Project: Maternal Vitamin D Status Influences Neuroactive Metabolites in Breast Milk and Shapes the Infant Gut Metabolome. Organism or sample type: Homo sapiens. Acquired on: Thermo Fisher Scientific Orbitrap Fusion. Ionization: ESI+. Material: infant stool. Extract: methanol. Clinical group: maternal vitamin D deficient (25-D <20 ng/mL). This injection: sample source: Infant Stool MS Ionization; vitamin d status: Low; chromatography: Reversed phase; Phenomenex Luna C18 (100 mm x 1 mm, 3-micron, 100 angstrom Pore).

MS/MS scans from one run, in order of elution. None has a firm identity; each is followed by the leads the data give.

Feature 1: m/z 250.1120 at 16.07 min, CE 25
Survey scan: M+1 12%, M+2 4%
strong (>30%): 182.049 [C6H8N5S+ (C5H8 lost)] 250.112 [precursor]
medium (5-30%): 69.070 [C5H9+ (C6H7N5S lost)] 134.046 [C5H4N5+ (C6H12S lost)] 194.049 [C7H8N5S+ (C4H8 lost)]
weak (<5%): 183.053
[M+H]+ of C11H15N5S; best candidate, uncertain: N-(3-methylbut-2-enyl)-2-methylsulfanyl-7H-purin-6-amine, CSc1nc(NCC=C(C)C)c2[nH]cnc2n1. (p = 0.62).
Candidates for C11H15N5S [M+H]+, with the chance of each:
  N-(3-methylbut-2-enyl)-2-methylsulfanyl-7H-purin-6-amine, CSc1nc(NCC=C(C)C)c2[nH]cnc2n1, p=62%
  other, p=38%

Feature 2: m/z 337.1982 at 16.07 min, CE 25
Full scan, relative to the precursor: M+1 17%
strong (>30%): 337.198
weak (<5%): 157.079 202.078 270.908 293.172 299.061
Ion formula probably C15H25N6O3+. This scan alone may not settle the call.

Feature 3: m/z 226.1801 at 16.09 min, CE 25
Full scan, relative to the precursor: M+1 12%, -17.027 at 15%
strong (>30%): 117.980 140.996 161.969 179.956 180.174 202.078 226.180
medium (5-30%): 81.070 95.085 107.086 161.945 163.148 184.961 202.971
Ion formula probably C13H24NO2+. Some main peaks are unassigned, so the spectrum may be mixed.

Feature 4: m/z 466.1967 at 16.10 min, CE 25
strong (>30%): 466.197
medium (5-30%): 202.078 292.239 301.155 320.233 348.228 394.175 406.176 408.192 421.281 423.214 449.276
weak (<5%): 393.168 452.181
Precursor loses C2H4O2 to 406.176. No formula scored well. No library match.

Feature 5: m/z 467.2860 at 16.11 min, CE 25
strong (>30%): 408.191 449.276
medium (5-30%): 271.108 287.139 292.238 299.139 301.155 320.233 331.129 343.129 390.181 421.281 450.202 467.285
Precursor loses H2O to 449.276. No formula scored well. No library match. The spectrum may be mixed.

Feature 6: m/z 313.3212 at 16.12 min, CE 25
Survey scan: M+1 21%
strong (>30%): 268.263 [C17H34NO+ (C2H7N lost)] 313.321 [precursor]
medium (5-30%): 86.096 [C5H12N+] 91.054 [C7H7+] 149.023 202.078 250.133 269.267
Likely formula C19H40N2O ([M+H]+, ion C19H41N2O+). (p = 0.83).
Candidates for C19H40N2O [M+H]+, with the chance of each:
  N-[3-(dimethylamino)propyl]tetradecanamide, CCCCCCCCCCCCCC(=O)NCCCN(C)C, p=49%
  other, p=51%

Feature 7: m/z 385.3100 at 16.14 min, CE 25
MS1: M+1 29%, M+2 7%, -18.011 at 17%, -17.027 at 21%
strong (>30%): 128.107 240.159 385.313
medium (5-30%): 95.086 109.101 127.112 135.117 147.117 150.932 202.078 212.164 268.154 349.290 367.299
Precursor loses H2O to 367.299, 2 H2O to 349.290. Low-mass fragments fit 147.117 C11H15+, 135.117 C10H15+, 128.107 C7H14NO+, 127.112 C8H15O+, 109.101 C8H13+, 95.086 C7H11+. No formula scored well. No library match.

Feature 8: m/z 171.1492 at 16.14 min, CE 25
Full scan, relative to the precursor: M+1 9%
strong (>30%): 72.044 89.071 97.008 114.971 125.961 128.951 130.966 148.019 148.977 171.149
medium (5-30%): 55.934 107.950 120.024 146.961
Ion formula probably C9H19N2O+. Some main peaks are unassigned, so the spectrum may be mixed.

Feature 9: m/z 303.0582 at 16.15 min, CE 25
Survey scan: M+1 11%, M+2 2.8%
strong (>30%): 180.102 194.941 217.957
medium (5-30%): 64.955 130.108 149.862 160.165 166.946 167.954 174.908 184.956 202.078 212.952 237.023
Reads as inorganic or metal-containing ion. (p = 0.80)

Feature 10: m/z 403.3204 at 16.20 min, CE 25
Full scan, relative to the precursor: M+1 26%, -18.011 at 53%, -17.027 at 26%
strong (>30%): 129.091 [C7H13O2+] 367.300 [C26H39O+ (2 H2O lost)] 385.311 [C26H41O2+ (H2O lost)] 403.321 [precursor]
medium (5-30%): 107.085 [C8H11+] 133.101 [C10H13+] 135.117 [C10H15+] 147.117 [C11H15+] 161.133 [C12H17+] 202.078 323.273 [C24H35+ (C2H8O3 lost)] 349.289 [C26H37+ (3 H2O lost)] 385.083 386.314
Tentatively CC(CCC(O)CCO)C1CCC2C3C(O)CC4CC(O)CCC4(C)C3CC(O)C12C or a related isomer (C26H46O5, [M+H-2H2O]+). Class: Steroids and steroid derivatives. (p = 0.63)

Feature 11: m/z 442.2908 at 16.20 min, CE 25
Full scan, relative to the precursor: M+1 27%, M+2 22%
strong (>30%): 184.133 [C10H18NO2+] 442.291 [precursor]
medium (5-30%): 185.137 325.212 [C17H29N2O4+ (C5H11NO2 lost)] 389.269
weak (<5%): 150.931 202.078 269.222 297.217 371.257
Ion formula probably C22H40N3O6+. (p = 0.55)

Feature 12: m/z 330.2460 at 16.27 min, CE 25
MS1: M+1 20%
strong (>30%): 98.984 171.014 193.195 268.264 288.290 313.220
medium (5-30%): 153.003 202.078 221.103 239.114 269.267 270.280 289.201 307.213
Precursor loses NH3 to 313.220. Candidate ion formulas, none certain: C18H36NO2S+, score 0.15. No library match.

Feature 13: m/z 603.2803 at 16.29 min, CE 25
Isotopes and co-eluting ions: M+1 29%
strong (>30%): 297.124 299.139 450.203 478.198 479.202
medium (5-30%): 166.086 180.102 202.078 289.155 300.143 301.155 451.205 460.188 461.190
Low-mass fragments fit 166.086 C9H12NO2+. No formula scored well. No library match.

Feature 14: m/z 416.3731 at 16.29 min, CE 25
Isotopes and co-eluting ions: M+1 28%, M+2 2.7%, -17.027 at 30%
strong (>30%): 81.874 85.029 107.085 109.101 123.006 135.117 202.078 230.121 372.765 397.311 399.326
Ion formula probably C24H50NO4+.

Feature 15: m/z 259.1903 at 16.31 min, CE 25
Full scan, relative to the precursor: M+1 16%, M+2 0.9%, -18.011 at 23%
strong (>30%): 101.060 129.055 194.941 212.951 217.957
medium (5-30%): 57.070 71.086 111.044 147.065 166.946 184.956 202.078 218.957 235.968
Likely formula C14H26O4 ([M+H]+, ion C14H27O4+). Some main peaks are unassigned, so the spectrum may be mixed.

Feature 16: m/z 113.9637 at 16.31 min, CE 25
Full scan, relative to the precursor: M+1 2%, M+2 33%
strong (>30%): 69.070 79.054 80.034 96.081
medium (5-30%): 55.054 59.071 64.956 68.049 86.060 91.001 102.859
No formula scored well. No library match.

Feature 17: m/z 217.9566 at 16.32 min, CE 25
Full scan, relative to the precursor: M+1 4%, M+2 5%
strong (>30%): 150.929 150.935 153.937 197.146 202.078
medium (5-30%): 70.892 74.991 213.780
Reads as inorganic or metal-containing ion. (p = 0.65)

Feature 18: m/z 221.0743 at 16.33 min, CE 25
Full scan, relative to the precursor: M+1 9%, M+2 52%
strong (>30%): 221.074 [precursor]
medium (5-30%): 177.048 [C9H9N2S+ (C2H4O lost)]
weak (<5%): 77.008 111.108 114.972 150.037 [C8H8NS+ (C3H5NO lost)] 178.873 202.078
[M+H]+ of C11H12N2OS; best candidate, uncertain: 2-(4-Morpholinyl)benzothiazole, c1ccc2sc(N3CCOCC3)nc2c1. (p = 0.59).
Candidates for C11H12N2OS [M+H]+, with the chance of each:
  2-(4-Morpholinyl)benzothiazole, c1ccc2sc(N3CCOCC3)nc2c1, p=59%
  other, p=41%

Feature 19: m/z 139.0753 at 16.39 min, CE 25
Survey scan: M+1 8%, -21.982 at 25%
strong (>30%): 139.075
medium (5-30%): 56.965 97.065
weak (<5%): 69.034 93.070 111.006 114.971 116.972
Ion formula probably C8H11O2+.

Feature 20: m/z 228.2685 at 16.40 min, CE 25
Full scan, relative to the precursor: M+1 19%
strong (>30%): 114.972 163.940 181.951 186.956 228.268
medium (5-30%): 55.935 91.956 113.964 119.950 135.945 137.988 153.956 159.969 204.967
No formula scored well. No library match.

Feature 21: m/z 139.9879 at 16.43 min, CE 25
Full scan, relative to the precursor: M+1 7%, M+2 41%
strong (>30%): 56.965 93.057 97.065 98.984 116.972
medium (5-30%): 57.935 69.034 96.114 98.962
Reads as inorganic or metal-containing ion. (p = 0.80)

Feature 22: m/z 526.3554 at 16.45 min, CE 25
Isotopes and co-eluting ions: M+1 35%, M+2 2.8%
strong (>30%): 122.027 [C3H8NO2S+] 201.164 [C15H21+] 202.078 341.306 [C21H41O3+ (C8H11NO2S lost)] 351.305 [C26H39+ (C3H13NO5S lost)] 352.308 401.288 [C26H41OS+ (C3H11NO4 lost)] 472.326 [C29H46NO2S+ (3 H2O lost)] 490.335 [C29H48NO3S+ (2 H2O lost)] 508.347 [C29H50NO4S+ (H2O lost)] 526.356 [precursor]
medium (5-30%): 150.937 175.048 220.135
Ion formula probably C29H52NO5S+. (p = 0.66).
Candidates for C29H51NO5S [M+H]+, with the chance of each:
  CCC1C(O)C2C3CCC(C(C)CCC(=O)NS(=O)(=O)C(C)C)C3(C)CCC2C2(C)CCC(O)CC12, p=36%
  CCC1C(O)C2C3CCC(C(C)CCC(=O)NCCS(C)(=O)=O)C3(C)CCC2C2(C)CCC(O)CC12, p=5%
  CC(C)C(CS(=O)(=O)O)NC(=O)CCC(C)C1CCC2C3CCC4CC(O)CCC4(C)C3CCC12C, p=3%
  other, p=56%

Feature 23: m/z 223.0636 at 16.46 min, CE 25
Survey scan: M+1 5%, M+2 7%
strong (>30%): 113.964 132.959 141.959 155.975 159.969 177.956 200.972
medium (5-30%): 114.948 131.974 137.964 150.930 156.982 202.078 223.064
Reads as inorganic or metal-containing ion. This scan alone may not settle the call. (p = 0.78)

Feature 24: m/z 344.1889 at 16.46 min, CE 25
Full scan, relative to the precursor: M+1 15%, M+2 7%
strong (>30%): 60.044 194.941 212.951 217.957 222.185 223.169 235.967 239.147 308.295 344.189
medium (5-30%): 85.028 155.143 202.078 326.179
Ion formula probably C17H30NO4S+. The call may need more than this one scan.

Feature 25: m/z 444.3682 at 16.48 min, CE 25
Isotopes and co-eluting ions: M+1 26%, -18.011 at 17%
strong (>30%): 444.368 [precursor]
medium (5-30%): 85.029 [C4H5O2+] 202.078 367.284 [C22H39O4+ (C3H11NO lost)] 403.092
weak (<5%): 102.987 127.866 150.938 181.083 203.153 293.749 296.248 300.179 331.678
Composition C25H50NO5+; not identified further. This scan alone may not settle the call. (p = 0.97)

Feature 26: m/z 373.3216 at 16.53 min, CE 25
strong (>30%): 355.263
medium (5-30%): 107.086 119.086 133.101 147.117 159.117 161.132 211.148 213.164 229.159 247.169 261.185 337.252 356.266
Low-mass fragments fit 161.132 C12H17+, 159.117 C12H15+, 147.117 C11H15+, 133.101 C10H13+, 119.086 C9H11+, 107.086 C8H11+. No formula scored well. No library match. The spectrum may be mixed.

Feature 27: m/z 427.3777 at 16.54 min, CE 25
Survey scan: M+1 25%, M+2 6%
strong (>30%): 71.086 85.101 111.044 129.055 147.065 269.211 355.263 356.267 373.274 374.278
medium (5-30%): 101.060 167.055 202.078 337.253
Composition C26H51O4+; not identified further. This scan alone may not settle the call. Some main peaks are unassigned, so the spectrum may be mixed.

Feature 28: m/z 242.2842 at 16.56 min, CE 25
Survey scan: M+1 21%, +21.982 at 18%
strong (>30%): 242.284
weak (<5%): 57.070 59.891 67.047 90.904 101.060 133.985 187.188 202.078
Ion formula probably C16H36N+.

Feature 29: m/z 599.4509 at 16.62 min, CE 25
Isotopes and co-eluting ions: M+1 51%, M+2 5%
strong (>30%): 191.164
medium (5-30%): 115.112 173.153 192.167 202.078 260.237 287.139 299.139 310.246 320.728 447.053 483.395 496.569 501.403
Low-mass fragments fit 173.153 C10H21O2+, 115.112 C7H15O+. No formula scored well. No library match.
